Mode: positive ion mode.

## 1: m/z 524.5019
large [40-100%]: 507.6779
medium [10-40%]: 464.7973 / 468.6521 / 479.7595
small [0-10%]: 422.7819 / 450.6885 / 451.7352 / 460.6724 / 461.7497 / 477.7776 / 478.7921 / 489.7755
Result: Ion formula probably C33H66NO3+. A better scan would help confirm this. RT 55.1 min.

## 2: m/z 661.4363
large [40-100%]: 203.1426 [C14H19O+]
medium [10-40%]: 549.3114 [C34H46O4P+] / 605.3741 [C38H54O4P+]
small [0-10%]: 135.0803 [C9H11O+] / 661.4365 [C42H62O4P+ (precursor)]
Result: Ion formula probably C42H62O4P+. RT 55.1 min.
Possible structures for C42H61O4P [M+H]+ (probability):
- Cc1cc(CCCOp2oc3c(C(C)(C)C)cc(C(C)(C)C)cc3c3cc(C(C)(C)C)cc(C(C)(C)C)c3o2)cc(C(C)(C)C)c1O: 43%
- something else: 57%

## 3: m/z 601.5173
large [40-100%]: 95.0856 [C7H11+] / 109.1012 [C8H13+] / 601.5176 [C39H69O4+ (precursor)]
medium [10-40%]: 93.0699 [C7H9+] / 97.1012 [C7H13+] / 107.0855 [C8H11+] / 111.1169 [C8H15+] / 121.1012 [C9H13+] / 123.1168 [C9H15+] / 135.1167 [C10H15+] / 137.1324 [C10H17+] / 149.1324 [C11H17+] / 163.1479 [C12H19+] / 265.2523 [C18H33O+]
Result: Ion C39H69O4+, likely [M+H-H2O]+ of C39H70O5; structure open. RT 55.1 min.

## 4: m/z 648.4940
large [40-100%]: 364.3917 [C25H50N+]
medium [10-40%]: 630.7227
Result: A weak lead: PE O-30:1, C35H70NO7P, [M+H]+. A better scan would help confirm this. RT 55.2 min.

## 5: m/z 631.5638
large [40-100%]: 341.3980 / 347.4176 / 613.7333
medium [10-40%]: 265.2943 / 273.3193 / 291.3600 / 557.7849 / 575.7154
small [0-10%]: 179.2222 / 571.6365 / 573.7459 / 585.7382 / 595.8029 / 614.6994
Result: Ion formula C41H75O4+; adduct and structure open. A better scan would help confirm this. RT 55.2 min.

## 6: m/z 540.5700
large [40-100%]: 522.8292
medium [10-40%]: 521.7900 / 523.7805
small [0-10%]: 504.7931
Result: Ion formula probably C35H74NO2+. RT 55.3 min.

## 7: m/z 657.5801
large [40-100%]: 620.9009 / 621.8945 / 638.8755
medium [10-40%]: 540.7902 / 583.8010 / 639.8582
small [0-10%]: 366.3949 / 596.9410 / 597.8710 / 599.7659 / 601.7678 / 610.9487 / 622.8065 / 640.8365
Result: Ion formula probably C43H77O4+. A better scan would help confirm this. Much of the strong signal is not assigned to this ion. RT 55.3 min.

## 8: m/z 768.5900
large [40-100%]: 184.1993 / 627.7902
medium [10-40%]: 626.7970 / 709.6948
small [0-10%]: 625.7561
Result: Ion formula probably C44H83NO7P+. A better scan would help confirm this. Much of the strong signal is not assigned to this ion. RT 55.4 min.

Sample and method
Organism: Homo sapiens
MS platform: LTQ Orbitrap Velos
Material: primary human airway epithelial cells
Time: 48 h
Treatment: icMERS-CoV infection
Method: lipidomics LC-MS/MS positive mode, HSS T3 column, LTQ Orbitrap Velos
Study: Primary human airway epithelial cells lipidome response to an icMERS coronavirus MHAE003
